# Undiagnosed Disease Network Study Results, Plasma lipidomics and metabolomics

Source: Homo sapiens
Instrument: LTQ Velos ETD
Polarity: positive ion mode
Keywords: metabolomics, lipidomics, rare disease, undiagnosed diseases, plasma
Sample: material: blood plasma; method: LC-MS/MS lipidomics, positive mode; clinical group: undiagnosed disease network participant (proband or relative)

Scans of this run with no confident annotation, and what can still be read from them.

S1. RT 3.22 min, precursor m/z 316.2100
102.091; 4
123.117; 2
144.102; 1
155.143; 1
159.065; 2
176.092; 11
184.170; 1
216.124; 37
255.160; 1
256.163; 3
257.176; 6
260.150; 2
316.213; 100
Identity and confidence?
C16H30NO5+; most likely C16H29NO5 as [M+H]+. No structure assigned. (p = 0.77).
Peaks: 102.091 C5H12NO+ | 123.117 C9H15+ | 159.065 C7H11O4+ | 176.092 C7H14NO4+ | 216.124 C10H18NO4+ | 257.176 C14H25O4+ (loss of C2H5NO) | 260.150 C12H22NO5+ (loss of C4H8) | 316.213 precursor
Structure candidates for C16H29NO5 [M+H]+, most likely first: COC(=O)CCC(=O)OCCN1C(C)(C)CC(O)CC1(C)C: 0.37 | C=C(CC(=O)OC)OOCCN1C(C)(C)CC(O)CC1(C)C: 0.17 | other: 0.46

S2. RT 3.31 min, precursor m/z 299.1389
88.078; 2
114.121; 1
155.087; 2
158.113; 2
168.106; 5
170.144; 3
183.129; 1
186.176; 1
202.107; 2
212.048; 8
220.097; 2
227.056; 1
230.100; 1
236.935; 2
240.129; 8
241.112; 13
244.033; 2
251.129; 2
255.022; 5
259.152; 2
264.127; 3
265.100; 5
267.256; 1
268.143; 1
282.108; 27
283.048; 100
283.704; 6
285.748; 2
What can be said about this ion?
Tentative composition C17H19N2O3+. A better scan would help confirm this. Much of the strong signal is not assigned to this ion.

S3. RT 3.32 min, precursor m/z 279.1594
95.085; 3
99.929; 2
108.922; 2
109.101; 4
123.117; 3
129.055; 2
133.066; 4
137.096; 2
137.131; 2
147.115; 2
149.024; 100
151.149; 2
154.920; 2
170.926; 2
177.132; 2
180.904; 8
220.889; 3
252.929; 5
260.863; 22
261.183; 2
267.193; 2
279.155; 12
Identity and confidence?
C16H23O4+; most likely C16H22O4 as [M+H]+. No structure assigned. Class: Benzene and substituted derivatives. (p = 0.85).
Peaks: 109.101 C8H13+ | 149.024 C8H5O3+
Structure candidates for C16H22O4 [M+H]+, most likely first: Dibutyl phthalate, CCCCOC(=O)c1ccccc1C(=O)OCCCC: 0.30 | MEHP, CCCCC(CC)COC(=O)c1ccccc1C(=O)O: 0.11 | Diisobutyl phthalate, CC(C)COC(=O)c1ccccc1C(=O)OCC(C)C: 0.10 | Octyl hydrogen phthalate, CCCCCCCCOC(=O)c1ccccc1C(=O)O: 0.06 | other: 0.43

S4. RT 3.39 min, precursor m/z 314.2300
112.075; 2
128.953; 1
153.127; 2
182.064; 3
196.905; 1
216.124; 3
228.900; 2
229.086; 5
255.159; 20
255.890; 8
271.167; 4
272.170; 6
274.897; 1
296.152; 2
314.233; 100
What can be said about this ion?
Tentative composition C17H32NO4+.

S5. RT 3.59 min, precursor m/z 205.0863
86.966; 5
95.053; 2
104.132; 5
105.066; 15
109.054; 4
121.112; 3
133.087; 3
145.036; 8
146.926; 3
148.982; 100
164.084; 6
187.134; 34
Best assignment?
Tentative composition C12H13O3+. A better scan would help confirm this. Much of the strong signal is not assigned to this ion.

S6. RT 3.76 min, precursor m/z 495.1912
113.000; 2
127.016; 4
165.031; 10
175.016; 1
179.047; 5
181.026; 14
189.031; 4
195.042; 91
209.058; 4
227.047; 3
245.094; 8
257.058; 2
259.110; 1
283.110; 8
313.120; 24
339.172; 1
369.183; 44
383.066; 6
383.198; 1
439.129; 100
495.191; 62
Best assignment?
Neutral losses: C4H8 to 439.129. Candidate ion formulas, none certain: C21H37O9P2+ 0.81. If right, neutral C21H36O9P2, [M+H]+. Under C21H37O9P2+: fragment formulas: 439.129 C17H29O9P2+, 383.066 C13H21O9P2+, 369.183 C19H30O5P+, 313.120 C15H22O5P+, 283.110 C14H20O4P+, 245.094 C11H18O4P+, 195.042 C6H12O5P+, 181.026 C5H10O5P+, 179.047 C6H12O4P+, 165.031 C5H10O4P+, 127.016 C2H8O4P+. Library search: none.

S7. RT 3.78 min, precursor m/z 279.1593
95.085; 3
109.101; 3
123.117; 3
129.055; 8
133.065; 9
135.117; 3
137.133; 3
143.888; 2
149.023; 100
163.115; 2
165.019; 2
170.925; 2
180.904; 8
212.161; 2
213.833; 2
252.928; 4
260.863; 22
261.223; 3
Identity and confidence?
C16H23O4+; most likely C16H22O4 as [M+H]+. No structure assigned. Class: Benzene and substituted derivatives. (p = 0.84).
Peaks: 129.055 C6H9O3+ | 133.065 C9H9O+ | 149.023 C8H5O3+
Structure candidates for C16H22O4 [M+H]+, most likely first: Dibutyl phthalate, CCCCOC(=O)c1ccccc1C(=O)OCCCC: 0.30 | MEHP, CCCCC(CC)COC(=O)c1ccccc1C(=O)O: 0.11 | Diisobutyl phthalate, CC(C)COC(=O)c1ccccc1C(=O)OCC(C)C: 0.10 | Octyl hydrogen phthalate, CCCCCCCCOC(=O)c1ccccc1C(=O)O: 0.06 | other: 0.43

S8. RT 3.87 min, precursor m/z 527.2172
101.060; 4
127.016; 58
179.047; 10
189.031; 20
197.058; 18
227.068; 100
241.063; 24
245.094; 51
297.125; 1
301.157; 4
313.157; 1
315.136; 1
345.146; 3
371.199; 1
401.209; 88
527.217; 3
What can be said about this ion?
C22H41O10P2+; most likely C22H40O10P2 as [M+H]+. No structure assigned. (p = 0.81).
Peaks: 101.060 C5H9O2+ | 127.016 C2H8O4P+ | 179.047 C6H12O4P+ | 189.031 C7H10O4P+ | 197.058 C6H14O5P+ | 227.068 C7H16O6P+ | 241.063 C11H14O4P+ | 245.094 C11H18O4P+ | 401.209 C20H34O6P+ | 527.217 precursor
Structure candidates for C22H40O10P2 [M+H]+, most likely first: COP(=O)(OC)OCC(CO)(CO)COP(=O)(OC)Oc1ccc(C(C)(C)C)cc1C(C)(C)C (in silico): 0.14 | other: 0.86
